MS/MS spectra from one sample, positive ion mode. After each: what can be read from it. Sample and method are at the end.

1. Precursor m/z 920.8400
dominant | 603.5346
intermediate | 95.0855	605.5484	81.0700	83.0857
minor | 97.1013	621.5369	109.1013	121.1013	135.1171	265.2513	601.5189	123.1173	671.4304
Low-mass fragments fit 135.1171 C10H15+, 123.1173 C9H15+, 121.1013 C9H13+, 109.1013 C8H13+, 97.1013 C7H13+, 95.0855 C7H11+, 83.0857 C6H11+, 81.0700 C6H9+. It comes off at 20.3 min.

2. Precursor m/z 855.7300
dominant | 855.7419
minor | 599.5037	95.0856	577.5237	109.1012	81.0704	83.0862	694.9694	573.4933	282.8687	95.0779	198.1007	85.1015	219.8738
Best ion formula, uncertain: C53H98NaO6+. It comes off at 19.8 min.

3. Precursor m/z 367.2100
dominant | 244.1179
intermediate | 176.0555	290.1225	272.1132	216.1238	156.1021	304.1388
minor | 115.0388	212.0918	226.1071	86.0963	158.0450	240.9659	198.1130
Low-mass fragments fit 156.1021 C8H14NO2+, 115.0388 C5H7O3+. It comes off at 6.1 min.

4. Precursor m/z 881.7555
dominant | 881.7574 [C55H102NaO6+ (precursor)]
minor | 599.5040	81.0701 [C6H9+]	95.0856 [C7H11+]	625.5146 [C39H70NaO4+]	577.5214 [C37H69O4+]	83.0856 [C6H11+]	109.1012 [C8H13+]	121.1016 [C9H13+]	97.1013 [C7H13+]	135.1176 [C10H15+]	85.1014 [C6H13+]	603.5353	305.9796
C55H102NaO6+; most likely C55H102O6 as [M+Na]+. No structure assigned. Class: Glycerolipids. This scan alone may not settle the call. It comes off at 19.0 min.

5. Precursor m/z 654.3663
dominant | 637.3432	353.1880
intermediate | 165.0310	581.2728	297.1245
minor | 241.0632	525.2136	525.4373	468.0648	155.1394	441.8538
Formula candidates: C28H57NNaO14+ (70% of fragment height). It comes off at 19.5 min.

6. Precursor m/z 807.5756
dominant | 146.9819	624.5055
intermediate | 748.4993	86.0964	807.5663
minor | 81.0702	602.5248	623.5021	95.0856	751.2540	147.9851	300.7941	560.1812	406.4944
Low-mass fragments fit 86.0964 C5H12N+, 81.0702 C6H9+. Commonly read as 86.0964 (leucine or isoleucine immonium), though other structures fit. It comes off at 20.0 min.

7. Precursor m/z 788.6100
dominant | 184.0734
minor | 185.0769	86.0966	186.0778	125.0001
Best ion formula, uncertain: C44H85NO8P+. The selected precursor is its M+2 isotope peak. It comes off at 20.1 min.

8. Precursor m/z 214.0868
dominant | 214.0863 [C13H12NO2+ (precursor)]
intermediate | 158.0967 [C11H12N+ (loss of C2O2)]	91.0543 [C7H7+ (loss of C6H5NO2)]	82.0289 [C4H4NO+ (loss of C9H8O)]
minor | 186.0916 [C12H12NO+ (loss of CO)]	141.0004	108.0444 [C6H6NO+ (loss of C7H6O)]	158.0272	185.0816	149.9405	80.0497 [C5H6N+ (loss of C8H6O2)]	141.0696 [C11H9+ (loss of C2H3NO2)]
Best ion formula, uncertain: C13H12NO2+. It comes off at 10.9 min.

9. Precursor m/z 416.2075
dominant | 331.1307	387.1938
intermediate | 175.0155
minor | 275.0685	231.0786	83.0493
Composition C23H30NO6+; not identified further. This scan alone may not settle the call. It comes off at 14.4 min.

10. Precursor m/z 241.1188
dominant | 167.0816 [C8H11N2O2+ (loss of C3H6O2)]
minor | 105.0699 [C8H9+ (loss of C3H8N2O4)]	195.1135 [C10H15N2O2+ (loss of CH2O2)]	139.0867	241.1184 [C11H17N2O4+ (precursor)]
C11H17N2O4+; most likely C11H16N2O4 as [M+H]+. No structure assigned. It comes off at 7.8 min.

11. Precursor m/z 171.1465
dominant | 171.1492 [C9H19N2O+ (precursor)]	89.0711 [C3H9N2O+ (loss of C6H10)]
minor | 83.0856 [C6H11+ (loss of C3H8N2O)]	147.9693
C9H19N2O+; most likely C9H18N2O as [M+H]+. No structure assigned. It comes off at 18.2 min.

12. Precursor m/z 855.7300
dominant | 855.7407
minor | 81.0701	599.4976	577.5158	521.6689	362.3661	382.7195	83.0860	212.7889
Low-mass fragments fit 83.0860 C6H11+, 81.0701 C6H9+. It comes off at 19.2 min.

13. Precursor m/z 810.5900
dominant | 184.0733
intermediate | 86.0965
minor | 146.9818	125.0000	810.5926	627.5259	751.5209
Best ion formula, uncertain: C44H84NNaO8P+. The selected precursor is its M+2 isotope peak. It comes off at 19.1 min.

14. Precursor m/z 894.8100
dominant | 577.5197 [C37H69O4+]
intermediate | 603.5335	95.0858 [C7H11+]	81.0702 [C6H9+]	109.1012 [C8H13+]	83.0857 [C6H11+]	339.2904 [C21H39O3+]	97.1014 [C7H13+]
minor | 121.1012 [C9H13+]	605.5514 [C39H73O4+]	135.1167 [C10H15+]	123.1172 [C9H15+]	595.5220	712.7285
C55H108NO7+; most likely C55H104O7 as [M+NH4]+. No structure assigned. Class: Glycerolipids. It comes off at 22.7 min.

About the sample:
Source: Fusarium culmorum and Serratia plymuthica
Instrument: Q-Exactive
Study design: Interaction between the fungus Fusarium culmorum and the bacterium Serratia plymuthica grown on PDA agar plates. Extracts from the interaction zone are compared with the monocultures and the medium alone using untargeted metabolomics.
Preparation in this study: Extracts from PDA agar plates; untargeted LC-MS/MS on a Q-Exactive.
Medium: PDA agar
Treatment: co-culture interaction zone
Title: Fusarium - Serratia Interaction
Tags: Fusarium, Serratia, Microbial Interaction, Non-targted Metabolomics
